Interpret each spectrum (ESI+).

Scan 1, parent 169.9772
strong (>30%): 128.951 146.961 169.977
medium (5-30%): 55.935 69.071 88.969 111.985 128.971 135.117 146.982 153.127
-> Likely inorganic or metal-containing ion. Eluted at 7.0 min.

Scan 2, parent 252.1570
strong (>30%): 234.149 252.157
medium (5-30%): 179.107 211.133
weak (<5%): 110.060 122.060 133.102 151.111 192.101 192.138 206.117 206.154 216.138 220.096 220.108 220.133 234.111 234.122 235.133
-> Ion formula C12H23NNaO3+; adduct and structure open. This ion alone may not settle the call. Eluted at 7.0 min.

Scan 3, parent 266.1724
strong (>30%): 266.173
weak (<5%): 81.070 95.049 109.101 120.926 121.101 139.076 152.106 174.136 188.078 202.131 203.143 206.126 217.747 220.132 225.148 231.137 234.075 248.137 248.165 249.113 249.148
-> Ion formula C13H25NNaO3+; adduct and structure open. This ion alone may not settle the call. Eluted at 7.1 min.

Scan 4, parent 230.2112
strong (>30%): 69.071 [C5H9+ loss of C8H19NO2] 81.070 [C6H9+ loss of C7H19NO2] 83.086 [C6H11+ loss of C7H17NO2] 95.086 [C7H11+ loss of C6H17NO2] 97.102 [C7H13+ loss of C6H15NO2] 121.101 [C9H13+ loss of C4H15NO2] 135.117 [C10H15+ loss of C3H13NO2] 177.164 [C13H21+ loss of 2 H2O + NH3] 180.110 195.138 195.174 [C13H23O+ loss of H2O + NH3] 198.149 212.201 [C13H26NO+ loss of H2O] 230.211 [C13H28NO2+ precursor]
medium (5-30%): 57.071 [C4H9+ loss of C9H19NO2] 62.061 [C2H8NO+ loss of C11H20O] 86.060 [C4H8NO+ loss of C9H20O] 97.065 [C6H9O+ loss of C7H19NO] 109.101 [C8H13+ loss of C5H15NO2] 125.096 [C8H13O+ loss of C5H15NO] 152.115 213.148
-> Ion C13H28NO2+, likely [M+H]+ of C13H27NO2; structure open. Eluted at 7.1 min.
Structure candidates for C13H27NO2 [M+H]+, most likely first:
- NC(=O)CCCCCCCCCCCCO (in silico) 0.07
- 13-amino-tridecanoic acid, NCCCCCCCCCCCCC(=O)O 0.05
- 12-aminotridecanoic acid, CC(N)CCCCCCCCCCC(=O)O 0.05
- not listed 0.83

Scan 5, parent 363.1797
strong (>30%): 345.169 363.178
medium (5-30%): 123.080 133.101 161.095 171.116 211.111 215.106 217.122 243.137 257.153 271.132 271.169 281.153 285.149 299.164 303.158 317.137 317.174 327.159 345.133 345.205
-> Precursor loses H2O to 345.169, 2 H2O to 327.159, CH2O2 to 317.174, CH2O2 + H2O to 299.164. Fragments with one fitting formula: 133.101 C10H13+. Eluted at 7.2 min.

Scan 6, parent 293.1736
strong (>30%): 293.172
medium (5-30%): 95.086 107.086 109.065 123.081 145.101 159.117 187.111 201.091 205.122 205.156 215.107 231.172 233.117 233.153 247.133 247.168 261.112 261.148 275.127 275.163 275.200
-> Precursor loses CH4O to 261.148, CH2O2 to 247.168, C2H6O to 247.133, C2H4O2 to 233.153. Fragments with one fitting formula: 159.117 C12H15+, 145.101 C11H13+, 123.081 C8H11O+, 109.065 C7H9O+, 107.086 C8H11+, 95.086 C7H11+. Eluted at 7.3 min.

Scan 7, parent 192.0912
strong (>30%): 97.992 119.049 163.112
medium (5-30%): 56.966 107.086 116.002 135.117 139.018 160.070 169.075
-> Unassigned. Eluted at 7.5 min.

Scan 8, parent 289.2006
strong (>30%): 221.153 [C14H21O2+ loss of CH8O3] 271.168
medium (5-30%): 81.070 [C6H9+] 83.086 [C6H11+] 85.102 [C6H13+] 95.086 [C7H11+ loss of C8H18O5] 101.060 [C5H9O2+ loss of C10H20O3] 111.044 [C6H7O2+ loss of C9H22O3] 111.081 [C7H11O+ loss of C8H18O4] 113.096 [C7H13O+ loss of C8H16O4] 129.055 [C6H9O3+ loss of C9H20O2] 143.107 [C8H15O2+ loss of C7H14O3] 187.112 [C13H15O+ loss of C2H14O4] 193.159 [C13H21O+ loss of C2H8O4] 203.143 [C14H19O+ loss of CH10O4] 215.106 220.943 229.122 243.138 243.174 253.180 [C15H25O3+ loss of 2 H2O] 271.132
-> Ion C15H29O5+, likely [M+H]+ of C15H28O5; structure open. A better scan would help confirm this. Eluted at 7.6 min.

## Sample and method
Source given for the study: environmental samples
Study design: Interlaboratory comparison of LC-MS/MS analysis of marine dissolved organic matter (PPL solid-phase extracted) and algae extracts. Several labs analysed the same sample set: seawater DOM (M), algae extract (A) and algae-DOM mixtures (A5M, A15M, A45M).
This injection: material: algae extract 45% in marine DOM; method: laboratory 8; extract: PPL solid-phase extraction
Data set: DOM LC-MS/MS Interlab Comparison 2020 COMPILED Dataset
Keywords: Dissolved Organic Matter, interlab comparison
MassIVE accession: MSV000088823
